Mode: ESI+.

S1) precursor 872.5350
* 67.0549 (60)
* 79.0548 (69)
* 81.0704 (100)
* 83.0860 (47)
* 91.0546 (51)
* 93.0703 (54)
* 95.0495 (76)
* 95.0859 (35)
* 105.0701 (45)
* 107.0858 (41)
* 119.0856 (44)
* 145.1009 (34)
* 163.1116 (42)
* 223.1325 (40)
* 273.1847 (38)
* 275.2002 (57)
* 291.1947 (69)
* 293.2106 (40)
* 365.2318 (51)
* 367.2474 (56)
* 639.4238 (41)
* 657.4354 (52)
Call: Fragments with one fitting formula: 145.1009 C11H13+, 119.0856 C9H11+, 107.0858 C8H11+, 105.0701 C8H9+, 95.0859 C7H11+, 95.0495 C6H7O+, 93.0703 C7H9+, 91.0546 C7H7+, 83.0860 C6H11+, 81.0704 C6H9+, 79.0548 C6H7+, 67.0549 C5H7+. Possible markers: 91.0546 (benzyl or tropylium). No confident formula. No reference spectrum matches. Collision energy 27.5.

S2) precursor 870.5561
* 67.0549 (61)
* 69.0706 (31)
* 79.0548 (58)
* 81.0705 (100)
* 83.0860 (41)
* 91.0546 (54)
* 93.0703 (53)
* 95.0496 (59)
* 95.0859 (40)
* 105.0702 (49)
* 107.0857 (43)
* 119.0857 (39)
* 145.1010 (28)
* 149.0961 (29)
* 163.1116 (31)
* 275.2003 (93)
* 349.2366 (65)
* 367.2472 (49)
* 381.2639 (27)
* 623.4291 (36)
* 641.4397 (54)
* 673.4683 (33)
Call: Fragments with one fitting formula: 149.0961 C10H13O+, 145.1010 C11H13+, 119.0857 C9H11+, 107.0857 C8H11+, 105.0702 C8H9+, 95.0859 C7H11+, 95.0496 C6H7O+, 93.0703 C7H9+, 91.0546 C7H7+, 83.0860 C6H11+, 81.0705 C6H9+, 79.0548 C6H7+, 69.0706 C5H9+, 67.0549 C5H7+. Possible markers: 91.0546 (benzyl or tropylium). No confident formula. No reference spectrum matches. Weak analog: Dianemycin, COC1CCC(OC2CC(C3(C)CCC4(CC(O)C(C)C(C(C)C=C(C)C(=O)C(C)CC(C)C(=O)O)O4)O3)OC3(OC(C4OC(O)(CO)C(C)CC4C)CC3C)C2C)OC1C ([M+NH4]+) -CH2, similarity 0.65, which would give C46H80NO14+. Collision energy 27.5.

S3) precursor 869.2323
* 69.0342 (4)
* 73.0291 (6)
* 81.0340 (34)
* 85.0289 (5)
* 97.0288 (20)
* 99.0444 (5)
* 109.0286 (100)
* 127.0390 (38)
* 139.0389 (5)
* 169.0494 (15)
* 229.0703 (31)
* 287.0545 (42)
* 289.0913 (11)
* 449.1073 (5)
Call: Fragments with one fitting formula: 127.0390 C6H7O3+, 109.0286 C6H5O2+, 97.0288 C5H5O2+, 81.0340 C5H5O+, 73.0291 C3H5O2+. No confident formula. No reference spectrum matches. Collision energy 27.5.

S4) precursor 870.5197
* 67.0549 (44) <C5H7+>
* 69.0706 (32) <C5H9+>
* 79.0548 (49) <C6H7+>
* 81.0704 (100) <C6H9+>
* 83.0860 (17) <C6H11+>
* 91.0547 (41) <C7H7+>
* 93.0703 (38) <C7H9+>
* 95.0495 (18) <C6H7O+>
* 95.0859 (29) <C7H11+>
* 105.0702 (39) <C8H9+>
* 107.0858 (26) <C8H11+>
* 109.0650 (25) <C7H9O+>
* 119.0856 (31) <C9H11+>
* 131.0855 (16) <C10H11+>
* 133.1011 (22) <C10H13+>
* 147.1166 (16) <C11H15+>
* 275.2002 (53) <C18H27O2+>
* 349.2368 (31) <C21H33O4+>
* 367.2476 (32) <C21H35O5+>
* 381.2265 (55) <C21H33O6+>
* 655.4191 (52)
* 673.4296 (58) <C39H61O9+ (loss of C6H15NO6)>
Call: Likely formula C45H72O15 ([M+NH4]+, ion C45H76NO15+). Estimated probability 0.76. Collision energy 27.5.

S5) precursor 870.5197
* 67.0549 (44) <C5H7+>
* 69.0706 (30) <C5H9+>
* 79.0548 (51) <C6H7+>
* 81.0704 (57) <C6H9+>
* 83.0861 (34) <C6H11+>
* 91.0546 (42) <C7H7+>
* 93.0703 (43) <C7H9+>
* 95.0495 (70) <C6H7O+>
* 95.0859 (25) <C7H11+>
* 105.0702 (33) <C8H9+>
* 107.0858 (35) <C8H11+>
* 119.0856 (34) <C9H11+>
* 149.0959 (26) <C10H13O+>
* 163.1116 (27) <C11H15O+>
* 223.1325 (36) <C13H19O3+>
* 275.2003 (59) <C18H27O2+>
* 293.2106 (43) <C18H29O3+>
* 349.2368 (29) <C21H33O4+>
* 367.2474 (53) <C21H35O5+>
* 381.2265 (100) <C21H33O6+>
* 655.4186 (39)
* 673.4295 (89) <C39H61O9+ (loss of C6H15NO6)>
Call: Likely formula C45H72O15 ([M+NH4]+, ion C45H76NO15+). Estimated probability 0.76. Collision energy 27.5.

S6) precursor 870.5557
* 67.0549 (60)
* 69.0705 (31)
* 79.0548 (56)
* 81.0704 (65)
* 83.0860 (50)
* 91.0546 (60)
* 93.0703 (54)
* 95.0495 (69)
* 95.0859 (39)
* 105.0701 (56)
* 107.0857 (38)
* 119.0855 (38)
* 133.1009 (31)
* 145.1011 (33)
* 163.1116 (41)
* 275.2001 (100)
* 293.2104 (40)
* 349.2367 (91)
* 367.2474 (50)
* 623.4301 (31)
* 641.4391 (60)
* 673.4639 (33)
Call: Fragments with one fitting formula: 145.1011 C11H13+, 133.1009 C10H13+, 119.0855 C9H11+, 107.0857 C8H11+, 105.0701 C8H9+, 95.0859 C7H11+, 95.0495 C6H7O+, 93.0703 C7H9+, 91.0546 C7H7+, 83.0860 C6H11+, 81.0704 C6H9+, 79.0548 C6H7+, 69.0705 C5H9+, 67.0549 C5H7+. Possible markers: 91.0546 (benzyl or tropylium). No confident formula. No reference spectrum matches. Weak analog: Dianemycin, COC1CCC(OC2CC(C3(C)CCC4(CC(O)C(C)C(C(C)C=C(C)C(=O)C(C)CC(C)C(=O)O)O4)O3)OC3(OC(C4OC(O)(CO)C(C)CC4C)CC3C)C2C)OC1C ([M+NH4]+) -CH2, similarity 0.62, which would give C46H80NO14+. Collision energy 27.5.

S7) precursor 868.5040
* 67.0549 (40) <C5H7+>
* 79.0548 (64) <C6H7+>
* 81.0704 (100) <C6H9+>
* 91.0546 (38) <C7H7+>
* 93.0703 (38) <C7H9+>
* 95.0495 (21) <C6H7O+>
* 95.0859 (20) <C7H11+>
* 105.0702 (27) <C8H9+>
* 107.0494 (23) <C7H7O+>
* 107.0858 (27) <C8H11+>
* 109.0650 (33) <C7H9O+>
* 117.0700 (18) <C9H9+>
* 119.0856 (32) <C9H11+>
* 135.0804 (24) <C9H11O+>
* 273.1845 (25) <C18H25O2+>
* 289.1793 (35) <C18H25O3+>
* 291.1952 (43) <C18H27O3+>
* 363.2158 (67) <C21H31O5+>
* 365.2321 (29) <C21H33O5+>
* 635.3943 (21)
* 653.4033 (69)
* 671.4143 (27) <C39H59O9+ (loss of C6H15NO6)>
Call: Likely formula C45H70O15 ([M+NH4]+, ion C45H74NO15+). Estimated probability 0.83. Collision energy 27.5.

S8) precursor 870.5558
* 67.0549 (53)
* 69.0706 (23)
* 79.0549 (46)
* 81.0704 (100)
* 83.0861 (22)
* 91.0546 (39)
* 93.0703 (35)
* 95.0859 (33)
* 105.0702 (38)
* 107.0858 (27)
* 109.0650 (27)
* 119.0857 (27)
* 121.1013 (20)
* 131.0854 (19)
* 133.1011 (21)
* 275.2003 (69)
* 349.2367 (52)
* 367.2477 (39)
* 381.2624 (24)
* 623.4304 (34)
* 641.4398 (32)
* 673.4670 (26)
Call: Fragments with one fitting formula: 133.1011 C10H13+, 131.0854 C10H11+, 121.1013 C9H13+, 119.0857 C9H11+, 109.0650 C7H9O+, 107.0858 C8H11+, 105.0702 C8H9+, 95.0859 C7H11+, 93.0703 C7H9+, 91.0546 C7H7+, 83.0861 C6H11+, 81.0704 C6H9+, 79.0549 C6H7+, 69.0706 C5H9+, 67.0549 C5H7+. Possible markers: 91.0546 (benzyl or tropylium). No confident formula. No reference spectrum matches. Collision energy 27.5.

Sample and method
Study organism: Aconitum carmichaelii
Mass spectrometer: Q Exactive
Dataset: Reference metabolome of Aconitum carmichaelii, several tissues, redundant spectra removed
